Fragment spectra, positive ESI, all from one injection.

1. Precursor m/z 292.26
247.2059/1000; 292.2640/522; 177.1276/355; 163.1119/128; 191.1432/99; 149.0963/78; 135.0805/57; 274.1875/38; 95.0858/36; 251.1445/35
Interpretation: No annotation. Retention 9.1 min.

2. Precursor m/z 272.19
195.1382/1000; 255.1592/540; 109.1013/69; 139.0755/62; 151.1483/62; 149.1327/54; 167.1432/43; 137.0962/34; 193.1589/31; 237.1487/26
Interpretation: Small ions: 151.1483 C11H19+, 149.1327 C11H17+, 109.1013 C8H13+. Retention 8.4 min.

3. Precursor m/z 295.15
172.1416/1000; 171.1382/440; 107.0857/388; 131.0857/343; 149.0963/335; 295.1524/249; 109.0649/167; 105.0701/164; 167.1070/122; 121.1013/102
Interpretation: Small ions: 171.1382 C10H19O2+, 167.1070 C10H15O2+, 131.0857 C10H11+, 121.1013 C9H13+, 109.0649 C7H9O+, 107.0857 C8H11+, 105.0701 C8H9+. Retention 9.0 min.

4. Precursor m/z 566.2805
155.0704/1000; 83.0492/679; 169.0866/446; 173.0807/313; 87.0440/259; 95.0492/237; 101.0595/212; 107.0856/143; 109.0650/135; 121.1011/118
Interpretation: Small ions: 169.0866 C9H13O3+, 155.0704 C8H11O3+, 121.1011 C9H13+, 109.0650 C7H9O+, 107.0856 C8H11+, 101.0595 C5H9O2+, 95.0492 C6H7O+, 87.0440 C4H7O2+, 83.0492 C5H7O+. Retention 8.6 min.

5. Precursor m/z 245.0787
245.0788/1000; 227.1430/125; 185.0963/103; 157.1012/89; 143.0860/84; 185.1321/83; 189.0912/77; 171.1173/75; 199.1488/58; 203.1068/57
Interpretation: Small ions: 143.0860 C11H11+. Retention 8.9 min.

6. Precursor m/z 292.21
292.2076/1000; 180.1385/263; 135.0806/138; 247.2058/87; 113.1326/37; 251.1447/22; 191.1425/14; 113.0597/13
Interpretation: Small ions: 113.1326 C8H17+. Retention 8.7 min.

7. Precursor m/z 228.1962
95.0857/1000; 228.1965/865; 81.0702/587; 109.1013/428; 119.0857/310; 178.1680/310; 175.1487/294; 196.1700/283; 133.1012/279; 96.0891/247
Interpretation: Small ions: 109.1013 C8H13+, 95.0857 C7H11+, 81.0702 C6H9+. Retention 8.6 min.

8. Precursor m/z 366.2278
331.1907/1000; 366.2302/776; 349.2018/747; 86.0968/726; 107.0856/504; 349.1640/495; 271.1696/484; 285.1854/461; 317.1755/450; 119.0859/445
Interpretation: Small ions: 119.0859 C9H11+, 107.0856 C8H11+, 86.0968 C5H12N+. Retention 8.7 min.

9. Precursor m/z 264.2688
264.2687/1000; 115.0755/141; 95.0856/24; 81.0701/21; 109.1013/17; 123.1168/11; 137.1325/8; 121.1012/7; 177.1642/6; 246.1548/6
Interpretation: Small ions: 137.1325 C10H17+, 123.1168 C9H15+, 109.1013 C8H13+, 95.0856 C7H11+, 81.0701 C6H9+. Retention 8.6 min.

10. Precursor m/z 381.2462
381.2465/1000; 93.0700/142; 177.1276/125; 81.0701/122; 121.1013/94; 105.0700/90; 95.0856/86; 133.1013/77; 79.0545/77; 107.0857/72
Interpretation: Small ions: 133.1013 C10H13+, 121.1013 C9H13+, 107.0857 C8H11+, 105.0700 C8H9+, 95.0856 C7H11+, 93.0700 C7H9+, 81.0701 C6H9+, 79.0545 C6H7+. Retention 8.5 min.

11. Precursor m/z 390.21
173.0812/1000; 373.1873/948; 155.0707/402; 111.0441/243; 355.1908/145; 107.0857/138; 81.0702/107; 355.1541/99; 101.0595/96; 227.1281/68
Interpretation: Small ions: 173.0812 C8H13O4+, 155.0707 C8H11O3+, 111.0441 C6H7O2+, 107.0857 C8H11+, 101.0595 C5H9O2+, 81.0702 C6H9+. Retention 8.7 min.

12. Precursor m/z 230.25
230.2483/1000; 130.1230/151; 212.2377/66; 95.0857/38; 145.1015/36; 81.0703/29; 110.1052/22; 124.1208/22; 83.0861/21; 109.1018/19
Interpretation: Small ions: 130.1230 C7H16NO+. Retention 8.7 min.

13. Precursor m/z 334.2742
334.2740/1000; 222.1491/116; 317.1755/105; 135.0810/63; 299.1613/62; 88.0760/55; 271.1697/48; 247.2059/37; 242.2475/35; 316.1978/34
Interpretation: Small ions: 135.0810 C9H11O+, 88.0760 C4H10NO+. Retention 8.8 min.

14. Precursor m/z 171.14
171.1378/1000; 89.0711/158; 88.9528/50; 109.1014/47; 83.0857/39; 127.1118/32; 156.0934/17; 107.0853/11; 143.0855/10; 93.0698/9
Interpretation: Small ions: 127.1118 C8H15O+, 109.1014 C8H13+, 83.0857 C6H11+. Retention 9.0 min.

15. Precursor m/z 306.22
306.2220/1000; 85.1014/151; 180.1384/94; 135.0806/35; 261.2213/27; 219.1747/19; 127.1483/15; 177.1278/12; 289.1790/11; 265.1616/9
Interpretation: Small ions: 127.1483 C9H19+, 85.1014 C6H13+. Retention 9.3 min.

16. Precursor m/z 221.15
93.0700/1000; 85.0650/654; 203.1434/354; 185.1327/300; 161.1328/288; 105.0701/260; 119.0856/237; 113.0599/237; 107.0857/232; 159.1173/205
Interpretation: Small ions: 113.0599 C6H9O2+, 85.0650 C5H9O+. Retention 8.8 min.

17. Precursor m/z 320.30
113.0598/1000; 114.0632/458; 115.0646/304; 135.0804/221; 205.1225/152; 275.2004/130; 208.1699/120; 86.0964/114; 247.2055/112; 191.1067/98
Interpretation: Small ions: 113.0598 C6H9O2+, 86.0964 C5H12N+. Retention 9.3 min.

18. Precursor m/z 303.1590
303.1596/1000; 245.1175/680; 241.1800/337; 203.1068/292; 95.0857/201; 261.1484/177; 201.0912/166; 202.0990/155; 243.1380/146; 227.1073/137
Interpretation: Small ions: 95.0857 C7H11+. Retention 8.8 min.

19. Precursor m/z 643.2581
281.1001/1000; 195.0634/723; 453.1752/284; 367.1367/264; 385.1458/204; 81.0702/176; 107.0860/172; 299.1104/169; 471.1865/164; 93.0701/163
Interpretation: Small ions: 107.0860 C8H11+, 93.0701 C7H9+, 81.0702 C6H9+. Retention 8.8 min.

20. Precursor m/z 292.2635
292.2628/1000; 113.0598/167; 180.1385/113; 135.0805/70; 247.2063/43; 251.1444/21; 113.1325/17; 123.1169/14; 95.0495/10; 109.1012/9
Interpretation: Small ions: 135.0805 C9H11O+, 123.1169 C9H15+, 113.1325 C8H17+, 109.1012 C8H13+, 95.0495 C6H7O+. Retention 8.7 min.

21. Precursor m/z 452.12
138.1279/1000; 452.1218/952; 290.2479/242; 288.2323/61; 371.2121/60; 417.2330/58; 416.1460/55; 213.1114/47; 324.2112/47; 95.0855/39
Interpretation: Small ions: 138.1279 C9H16N+. Retention 8.4 min.

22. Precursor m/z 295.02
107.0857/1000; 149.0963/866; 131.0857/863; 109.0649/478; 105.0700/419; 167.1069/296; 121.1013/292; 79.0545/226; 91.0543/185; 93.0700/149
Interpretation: Small ions: 109.0649 C7H9O+, 93.0700 C7H9+, 91.0543 C7H7+, 79.0545 C6H7+. Retention 9.1 min.

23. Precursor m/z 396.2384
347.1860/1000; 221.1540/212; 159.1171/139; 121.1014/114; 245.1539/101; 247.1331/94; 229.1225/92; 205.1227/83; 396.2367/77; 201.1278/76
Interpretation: Small ions: 159.1171 C12H15+, 121.1014 C9H13+. Retention 8.6 min.

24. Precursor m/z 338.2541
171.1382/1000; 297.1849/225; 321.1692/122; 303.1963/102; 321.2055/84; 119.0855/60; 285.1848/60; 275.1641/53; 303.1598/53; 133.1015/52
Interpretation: Small ions: 133.1015 C10H13+, 119.0855 C9H11+. Retention 9.1 min.

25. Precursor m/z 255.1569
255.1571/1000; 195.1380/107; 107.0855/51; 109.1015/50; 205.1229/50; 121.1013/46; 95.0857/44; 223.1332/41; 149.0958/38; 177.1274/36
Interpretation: Not annotated. Retention 8.6 min.

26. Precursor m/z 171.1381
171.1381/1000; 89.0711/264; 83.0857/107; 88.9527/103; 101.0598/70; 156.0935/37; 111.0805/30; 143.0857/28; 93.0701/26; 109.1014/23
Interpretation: Small ions: 111.0805 C7H11O+, 109.1014 C8H13+, 101.0598 C5H9O2+, 83.0857 C6H11+. Retention 8.7 min.

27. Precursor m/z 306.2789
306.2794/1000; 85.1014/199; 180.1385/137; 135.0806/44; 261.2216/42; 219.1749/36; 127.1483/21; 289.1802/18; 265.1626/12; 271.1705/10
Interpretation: Small ions: 135.0806 C9H11O+, 127.1483 C9H19+, 85.1014 C6H13+. Retention 9.3 min.

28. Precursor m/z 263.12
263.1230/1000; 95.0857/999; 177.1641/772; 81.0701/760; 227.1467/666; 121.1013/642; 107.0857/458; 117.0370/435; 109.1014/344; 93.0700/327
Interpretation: Small ions: 121.1013 C9H13+, 109.1014 C8H13+, 107.0857 C8H11+, 95.0857 C7H11+, 93.0700 C7H9+, 81.0701 C6H9+. Retention 8.8 min.

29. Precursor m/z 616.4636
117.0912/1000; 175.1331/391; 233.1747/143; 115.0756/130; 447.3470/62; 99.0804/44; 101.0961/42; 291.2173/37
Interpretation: Small ions: 117.0912 C6H13O2+, 115.0756 C6H11O2+. Retention 9.1 min.

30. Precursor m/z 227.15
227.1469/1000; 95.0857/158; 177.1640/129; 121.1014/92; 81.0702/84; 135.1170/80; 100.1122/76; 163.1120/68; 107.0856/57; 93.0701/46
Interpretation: Small ions: 107.0856 C8H11+, 100.1122 C6H14N+. Retention 8.6 min.

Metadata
Source given for the study: environmental samples
Instrument: Q Exactive
Study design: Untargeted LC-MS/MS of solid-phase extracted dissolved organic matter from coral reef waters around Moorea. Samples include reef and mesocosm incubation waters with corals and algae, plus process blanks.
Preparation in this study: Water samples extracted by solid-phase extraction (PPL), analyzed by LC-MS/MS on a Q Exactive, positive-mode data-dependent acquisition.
Setting: coral reef, Moorea
Extract: solid-phase extraction (PPL)
Material: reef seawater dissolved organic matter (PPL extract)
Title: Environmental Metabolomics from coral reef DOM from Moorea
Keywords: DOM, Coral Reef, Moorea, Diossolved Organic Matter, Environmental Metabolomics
